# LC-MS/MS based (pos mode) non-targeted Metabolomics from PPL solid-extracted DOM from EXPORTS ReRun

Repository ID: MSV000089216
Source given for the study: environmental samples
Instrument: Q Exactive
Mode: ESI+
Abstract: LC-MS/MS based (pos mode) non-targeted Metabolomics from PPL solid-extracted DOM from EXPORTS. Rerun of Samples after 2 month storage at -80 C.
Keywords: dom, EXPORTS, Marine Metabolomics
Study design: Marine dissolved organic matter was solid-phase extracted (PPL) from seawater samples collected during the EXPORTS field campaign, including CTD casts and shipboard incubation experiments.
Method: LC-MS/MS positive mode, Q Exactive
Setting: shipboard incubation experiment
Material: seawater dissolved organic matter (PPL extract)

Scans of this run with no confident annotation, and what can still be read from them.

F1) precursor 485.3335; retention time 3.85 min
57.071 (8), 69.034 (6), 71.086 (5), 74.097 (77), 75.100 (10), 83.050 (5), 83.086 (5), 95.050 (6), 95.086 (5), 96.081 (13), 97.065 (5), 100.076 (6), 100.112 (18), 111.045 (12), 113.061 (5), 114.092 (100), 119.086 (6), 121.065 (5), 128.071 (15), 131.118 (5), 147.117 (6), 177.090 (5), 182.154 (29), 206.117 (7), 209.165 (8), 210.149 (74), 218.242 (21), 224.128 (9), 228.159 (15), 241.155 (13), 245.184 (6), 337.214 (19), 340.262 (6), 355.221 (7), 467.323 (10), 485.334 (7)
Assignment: Likely formula C24H44N4O6 ([M+H]+, ion C24H45N4O6+). A better scan would help confirm this.
Peak formulas, by exact mass: 57.071 C4H9+; 69.034 C4H5O+; 71.086 C5H11+; 74.097 C4H12N+; 83.050 C5H7O+; 83.086 C6H11+; 95.050 C6H7O+; 95.086 C7H11+; 96.081 C6H10N+; 97.065 C6H9O+; 100.076 C5H10NO+; 100.112 C6H14N+; 111.045 C6H7O2+; 113.061 C6H9O2+; 114.092 C6H12NO+; 119.086 C9H11+; 121.065 C8H9O+; 128.071 C6H10NO2+; 131.118 C6H15N2O+; 147.117 C11H15+; 182.154 C11H20NO+; 206.117 C12H16NO2+; 209.165 C12H21N2O+; 210.149 C12H20NO2+; 224.128 C12H18NO3+; 228.159 C12H22NO3+; 241.155 C12H21N2O3+; 467.323 C24H43N4O5+ loss of H2O; 485.334 C24H45N4O6+ precursor

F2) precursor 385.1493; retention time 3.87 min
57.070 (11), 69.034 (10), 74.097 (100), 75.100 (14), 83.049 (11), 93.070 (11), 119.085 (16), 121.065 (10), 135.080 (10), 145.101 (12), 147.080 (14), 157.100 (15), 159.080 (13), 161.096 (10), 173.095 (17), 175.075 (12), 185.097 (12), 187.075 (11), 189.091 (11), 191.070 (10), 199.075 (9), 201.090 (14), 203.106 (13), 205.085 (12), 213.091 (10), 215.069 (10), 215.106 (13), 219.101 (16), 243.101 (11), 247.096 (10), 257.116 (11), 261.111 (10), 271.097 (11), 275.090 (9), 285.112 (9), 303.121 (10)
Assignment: Likely formula C18H24O9 ([M+H]+, ion C18H25O9+).

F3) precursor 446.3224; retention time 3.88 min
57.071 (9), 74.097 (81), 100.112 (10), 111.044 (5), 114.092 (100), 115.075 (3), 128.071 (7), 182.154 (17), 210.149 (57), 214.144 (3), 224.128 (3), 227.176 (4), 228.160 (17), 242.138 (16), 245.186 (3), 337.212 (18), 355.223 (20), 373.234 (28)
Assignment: [M+NH4]+ of C22H40N2O6; a weak lead is O=C(O)CCCCCC(=O)NCCCCCCCCNC(=O)CCCCCC(=O)O or something close to it. Class: Fatty Acyls.
Peak formulas, by exact mass: 57.071 C4H9+; 74.097 C4H12N+; 100.112 C6H14N+; 111.044 C6H7O2+; 114.092 C6H12NO+; 128.071 C6H10NO2+; 182.154 C11H20NO+; 210.149 C12H20NO2+; 228.160 C12H22NO3+; 242.138 C12H20NO4+; 373.234 C18H33N2O6+ loss of C4H11N

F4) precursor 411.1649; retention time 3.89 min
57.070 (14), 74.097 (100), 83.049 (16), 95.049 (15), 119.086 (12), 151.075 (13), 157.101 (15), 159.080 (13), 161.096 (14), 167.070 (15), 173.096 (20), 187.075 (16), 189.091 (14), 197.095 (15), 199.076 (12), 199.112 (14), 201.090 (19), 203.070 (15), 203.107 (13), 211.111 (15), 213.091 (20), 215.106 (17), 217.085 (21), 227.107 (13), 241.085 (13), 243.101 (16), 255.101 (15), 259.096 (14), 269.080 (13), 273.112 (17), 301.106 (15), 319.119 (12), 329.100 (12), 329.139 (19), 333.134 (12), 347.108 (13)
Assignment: Best ion formula, uncertain: C20H27O9+.
Peak formulas, by exact mass: 57.070 C4H9+; 83.049 C5H7O+; 95.049 C6H7O+; 119.086 C9H11+; 151.075 C9H11O2+; 157.101 C12H13+; 159.080 C11H11O+; 161.096 C11H13O+; 167.070 C9H11O3+; 173.096 C12H13O+; 187.075 C12H11O2+; 189.091 C12H13O2+; 199.076 C13H11O2+; 199.112 C14H15O+; 203.070 C12H11O3+; 203.107 C13H15O2+; 211.111 C15H15O+; 213.091 C14H13O2+; 217.085 C13H13O3+; 227.107 C15H15O2+; 243.101 C15H15O3+; 259.096 C15H15O4+; 273.112 C16H17O4+; 329.139 C19H21O5+ loss of CH6O4; 333.134 C18H21O6+ loss of C2H6O3

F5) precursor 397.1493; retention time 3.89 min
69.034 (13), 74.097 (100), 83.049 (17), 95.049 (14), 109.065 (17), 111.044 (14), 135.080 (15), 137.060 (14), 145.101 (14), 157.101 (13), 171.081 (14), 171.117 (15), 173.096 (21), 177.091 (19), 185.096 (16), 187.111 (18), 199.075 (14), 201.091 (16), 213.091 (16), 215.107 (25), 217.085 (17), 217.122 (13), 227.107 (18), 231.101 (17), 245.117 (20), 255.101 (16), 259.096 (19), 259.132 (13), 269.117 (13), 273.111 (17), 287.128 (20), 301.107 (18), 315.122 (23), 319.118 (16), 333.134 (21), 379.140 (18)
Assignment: Likely formula C19H24O9 ([M+H]+, ion C19H25O9+).
Peak formulas, by exact mass: 69.034 C4H5O+; 83.049 C5H7O+; 95.049 C6H7O+; 109.065 C7H9O+; 111.044 C6H7O2+; 135.080 C9H11O+; 137.060 C8H9O2+; 145.101 C11H13+; 157.101 C12H13+; 171.081 C12H11O+; 171.117 C13H15+; 173.096 C12H13O+; 177.091 C11H13O2+; 185.096 C13H13O+; 187.111 C13H15O+; 199.075 C13H11O2+; 201.091 C13H13O2+; 213.091 C14H13O2+; 215.107 C14H15O2+; 227.107 C15H15O2+; 245.117 C15H17O3+; 255.101 C16H15O3+; 269.117 C17H17O3+; 287.128 C17H19O4+; 301.107 C17H17O5+ loss of C2H8O4; 315.122 C18H19O5+ loss of CH6O4; 319.118 C17H19O6+ loss of C2H6O3; 333.134 C18H21O6+ loss of CH2O2 + H2O; 379.140 C19H23O8+ loss of H2O

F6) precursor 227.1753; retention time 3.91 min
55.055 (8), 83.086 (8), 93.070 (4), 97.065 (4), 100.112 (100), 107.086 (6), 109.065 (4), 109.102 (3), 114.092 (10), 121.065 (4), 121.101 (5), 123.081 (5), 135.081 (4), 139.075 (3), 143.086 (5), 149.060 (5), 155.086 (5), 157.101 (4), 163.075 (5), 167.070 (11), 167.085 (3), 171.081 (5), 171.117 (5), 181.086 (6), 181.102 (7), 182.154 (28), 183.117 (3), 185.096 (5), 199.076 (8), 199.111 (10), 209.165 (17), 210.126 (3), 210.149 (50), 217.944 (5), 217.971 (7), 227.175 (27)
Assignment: Likely formula C12H22N2O2 ([M+H]+, ion C12H23N2O2+).
Peak formulas, by exact mass: 55.055 C4H7+; 83.086 C6H11+; 100.112 C6H14N+; 107.086 C8H11+; 114.092 C6H12NO+; 121.101 C9H13+; 123.081 C8H11O+; 135.081 C9H11O+ loss of C3H12N2O; 182.154 C11H20NO+ loss of CH3NO; 209.165 C12H21N2O+ loss of H2O; 210.149 C12H20NO2+ loss of NH3; 227.175 C12H23N2O2+ precursor

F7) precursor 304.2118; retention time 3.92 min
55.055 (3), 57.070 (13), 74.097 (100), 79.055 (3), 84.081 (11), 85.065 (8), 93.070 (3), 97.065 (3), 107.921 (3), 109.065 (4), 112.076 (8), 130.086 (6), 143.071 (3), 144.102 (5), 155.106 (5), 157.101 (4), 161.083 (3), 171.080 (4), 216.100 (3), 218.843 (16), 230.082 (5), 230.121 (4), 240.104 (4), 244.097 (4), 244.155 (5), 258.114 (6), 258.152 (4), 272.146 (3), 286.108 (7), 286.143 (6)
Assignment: Best ion formula, uncertain: C15H30NO5+.
Peak formulas, by exact mass: 57.070 C4H9+; 74.097 C4H12N+; 84.081 C5H10N+; 85.065 C5H9O+; 112.076 C6H10NO+; 130.086 C6H12NO2+; 144.102 C7H14NO2+; 155.106 C9H15O2+; 244.155 C12H22NO4+ loss of C3H8O

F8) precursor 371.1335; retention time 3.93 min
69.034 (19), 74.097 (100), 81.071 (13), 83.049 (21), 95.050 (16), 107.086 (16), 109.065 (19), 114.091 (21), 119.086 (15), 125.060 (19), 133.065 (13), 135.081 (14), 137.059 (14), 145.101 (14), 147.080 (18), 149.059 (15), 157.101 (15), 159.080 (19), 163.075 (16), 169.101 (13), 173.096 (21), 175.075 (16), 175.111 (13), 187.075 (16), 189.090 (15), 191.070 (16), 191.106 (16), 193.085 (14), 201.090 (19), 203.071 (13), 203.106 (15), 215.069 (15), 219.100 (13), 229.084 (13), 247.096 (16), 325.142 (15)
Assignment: Best ion formula, uncertain: C17H23O9+.
Peak formulas, by exact mass: 69.034 C4H5O+; 81.071 C6H9+; 83.049 C5H7O+; 95.050 C6H7O+; 107.086 C8H11+; 109.065 C7H9O+; 119.086 C9H11+; 125.060 C7H9O2+; 133.065 C9H9O+; 135.081 C9H11O+; 137.059 C8H9O2+; 145.101 C11H13+; 147.080 C10H11O+; 149.059 C9H9O2+; 157.101 C12H13+; 163.075 C10H11O2+; 169.101 C13H13+; 173.096 C12H13O+; 175.075 C11H11O2+; 187.075 C12H11O2+; 191.070 C11H11O3+; 191.106 C12H15O2+; 203.071 C12H11O3+
